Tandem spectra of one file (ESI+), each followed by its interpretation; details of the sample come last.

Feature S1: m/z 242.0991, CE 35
25-100% | 224.0896 [C9H15NNaO4+ (H2O lost)]	242.0993 [C9H17NNaO5+ precursor]
5-25% | 112.0377 [C3H7NNaO2+]	153.0524 [C6H10NaO3+ (C3H7NO2 lost)]	161.9745
0-5% | 66.0101 [C4H2O+•]
Assignment: Tentatively pantothenic acid, CC(C)(CO)C(O)C(=O)NCCC(=O)O (C9H17NO5, [M+Na]+). RT 139 s.
Ranked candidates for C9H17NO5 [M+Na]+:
- 0.68 pantothenic acid, CC(C)(CO)C(O)C(=O)NCCC(=O)O
- 0.32 something else

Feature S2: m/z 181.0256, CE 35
25-100% | 83.0497 [C5H7O+ (H3PO4 lost)]	181.0257 [C5H10O5P+ precursor]
5-25% | 71.0497 [C4H7O+]	98.9846 [H4O4P+ (C5H6O lost)]	151.0155 [C4H8O4P+ (CH2O lost)]
0-5% | 55.0549 [C4H7+]
Assignment: Ion C5H10O5P+, likely [M+H]+ of C5H9O5P; structure open. RT 142 s.
Ranked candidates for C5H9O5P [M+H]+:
- 0.31 O=P12OCC(CO)(CO1)CO2
- 0.06 O=P1(O)OCC2(COC2)CO1 (in silico)
- 0.63 something else

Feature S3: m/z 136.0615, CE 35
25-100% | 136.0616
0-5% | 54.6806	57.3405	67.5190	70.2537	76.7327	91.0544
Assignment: The ion is C5H6N5+. A better scan would help confirm this. RT 146 s.

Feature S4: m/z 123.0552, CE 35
25-100% | 123.0552 [C6H7N2O+ precursor]
5-25% | 80.0499 [C5H6N+ (HNCO lost)]
0-5% | 96.0446 [C5H6NO+ (HCN lost)]	106.0289 [C6H4NO+ (NH3 lost)]
Assignment: [M+H]+ of C6H6N2O; probably Nicotinamide, NC(=O)c1cccnc1 or a near isomer. Class: Pyridines and derivatives. RT 149 s.
Ranked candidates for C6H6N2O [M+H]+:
- 0.46 Nicotinamide, NC(=O)c1cccnc1
- 0.54 something else

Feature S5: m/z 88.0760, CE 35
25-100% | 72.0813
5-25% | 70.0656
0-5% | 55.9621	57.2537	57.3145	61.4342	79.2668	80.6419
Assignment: The ion is C4H10NO+. A better scan would help confirm this. RT 155 s.

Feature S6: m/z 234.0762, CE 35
25-100% | 144.9928 [C3H6NaO3S+ (C4H11NO lost)]	234.0761 [C7H17NNaO4S+ precursor]
5-25% | 85.0289 [C4H5O2+]	112.0739 [C4H11NNaO+]	128.9536	186.0199
0-5% | 58.9129	84.0642	108.1262	163.0028 [C3H8NaO4S+ (C4H9N lost)]
Assignment: Tentatively C[N+](C)(CCO)CCCS(=O)(=O)[O-] (C7H17NO4S, [M+Na]+). Class: Organic sulfonic acids and derivatives. RT 162 s.
Ranked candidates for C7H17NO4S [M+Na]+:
- 0.52 C[N+](C)(CCO)CCCS(=O)(=O)[O-]
- 0.48 something else

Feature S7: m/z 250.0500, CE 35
25-100% | 136.0612 [C4H10NO4+]
5-25% | 53.6113	58.4000	60.2177	74.5767	79.6860	89.4414	160.9667 [C3H6KO3S+ (C4H11NO lost)]	178.6571	250.0530 [C7H17KNO4S+ precursor]
Assignment: Best ion formula, uncertain: C7H17KNO4S+. Another ion of the same compound would help confirm this. RT 169 s.

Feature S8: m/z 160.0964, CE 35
25-100% | 84.0449 [C4H6NO+ (C3H8O2 lost)]	87.9819	103.0393 [C4H7O3+ (C3H7N lost)]	134.6858
Assignment: The ion is C7H14NO3+. RT 169 s.

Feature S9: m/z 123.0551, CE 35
25-100% | 123.0552 [C6H7N2O+ precursor]
5-25% | 80.0499 [C5H6N+ (HNCO lost)]
0-5% | 96.0447 [C5H6NO+ (HCN lost)]	106.0289 [C6H4NO+ (NH3 lost)]
Assignment: [M+H]+ of C6H6N2O, probably Nicotinamide, NC(=O)c1cccnc1. Class: Pyridines and derivatives. RT 172 s.
Ranked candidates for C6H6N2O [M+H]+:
- 0.88 Nicotinamide, NC(=O)c1cccnc1
- 0.12 something else

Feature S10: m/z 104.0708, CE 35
25-100% | 58.0657 [C3H8N+ (CH2O2 lost)]	60.0814 [C3H10N+ (CO2 lost)]	62.9296	86.0604 [C4H8NO+ (H2O lost)]	104.0709 [C4H10NO2+ precursor]
Assignment: The ion is C4H10NO2+. RT 173 s.
Ranked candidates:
- 0.27 gamma-Butyrolactone, O=C1CCCO1 as [M+NH4]+
- 0.04 1-[hydroxy(methyl)amino]propan-2-one, CC(=O)CN(C)O as [M+H]+
- 0.69 something else

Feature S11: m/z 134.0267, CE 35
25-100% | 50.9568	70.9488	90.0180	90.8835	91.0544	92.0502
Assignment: Best ion formula, uncertain: C4H8NO2S+. A better scan would help confirm this. Some main peaks are unassigned, so the spectrum may be mixed. RT 175 s.

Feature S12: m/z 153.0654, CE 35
25-100% | 153.0656 [C7H9N2O2+ precursor]
0-5% | 63.9371	109.1467	110.0598 [C6H8NO+ (HNCO lost)]	112.0507	126.0548 [C6H8NO2+ (HCN lost)]	136.0389 [C7H6NO2+ (NH3 lost)]
Assignment: Ion C7H9N2O2+, likely [M+H]+ of C7H8N2O2; structure open. RT 179 s.
Ranked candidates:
- 0.46 N1-Methyl-2-pyridone-5-carboxamide, Cn1cc(C(N)=O)ccc1=O as [M+H]+
- 0.05 5-hydroxy-1-methylpyridin-1-ium-3-carboxamide, C[n+]1cc(O)cc(C(N)=O)c1 as [M]+
- 0.49 something else

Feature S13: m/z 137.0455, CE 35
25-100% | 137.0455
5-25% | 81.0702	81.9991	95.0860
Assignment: Best ion formula, uncertain: C5H5N4O+. The spectrum may be mixed. RT 186 s.

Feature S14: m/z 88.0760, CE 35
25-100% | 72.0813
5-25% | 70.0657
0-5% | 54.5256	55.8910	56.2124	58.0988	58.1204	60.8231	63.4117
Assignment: The ion is C4H10NO+. A better scan would help confirm this. RT 192 s.

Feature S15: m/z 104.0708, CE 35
25-100% | 58.0657 [C3H8N+ (CH2O2 lost)]	60.0814 [C3H10N+ (CO2 lost)]	62.9296	86.0604 [C4H8NO+ (H2O lost)]	104.0708 [C4H10NO2+ precursor]
Assignment: The ion is C4H10NO2+. RT 195 s.
Ranked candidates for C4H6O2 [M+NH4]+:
- 0.27 gamma-Butyrolactone, O=C1CCCO1
- 0.73 something else

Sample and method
Organism or sample type: Mus musculus
MS platform: Thermo Q Exactive Orbitrap
Method: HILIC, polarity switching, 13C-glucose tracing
Material: placenta
Genotype: Akita (diabetic dam)
Sample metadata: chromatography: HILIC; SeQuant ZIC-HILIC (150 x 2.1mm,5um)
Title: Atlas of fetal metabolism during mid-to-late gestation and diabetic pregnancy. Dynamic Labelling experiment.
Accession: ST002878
